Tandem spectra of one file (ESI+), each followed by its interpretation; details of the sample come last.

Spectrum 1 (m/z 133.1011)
strong (>30%): 105.0699 [C8H9+ (loss of C2H4)] 133.1011 [precursor]
medium (5-30%): 71.9297 72.9375 86.0965 91.0542 [C7H7+ (loss of C3H6)] 98.0070 130.9663
weak (<5%): 80.0476 89.0021 131.0853
Call: The ion is C10H13+. A better scan would help confirm this. Elutes at 175 s.

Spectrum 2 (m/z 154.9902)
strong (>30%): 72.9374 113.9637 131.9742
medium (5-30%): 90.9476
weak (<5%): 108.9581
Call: Likely inorganic or metal-containing ion. Elutes at 179 s.

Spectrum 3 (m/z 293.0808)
strong (>30%): 293.0809 [precursor]
medium (5-30%): 249.0921 251.0690 265.0857 [C17H13O3+ (loss of CO)]
Call: Likely formula C18H12O4 ([M+H]+, ion C18H13O4+). Elutes at 180 s.

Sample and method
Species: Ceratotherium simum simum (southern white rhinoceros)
Mass spectrometer: Q Exactive
Study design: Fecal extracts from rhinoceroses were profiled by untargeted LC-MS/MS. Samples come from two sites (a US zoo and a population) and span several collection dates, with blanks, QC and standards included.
Sample metadata: health: healthy; sex: female; material: feces; latitude and longitude as deposited: 32.88 N, 117.23 W; setting: zoo; method: C18 reverse phase, positive ESI, Q Exactive; extract: methanol-water (1:1)
Dataset: SD Zoo - Rhino fecal samples 2019
Repository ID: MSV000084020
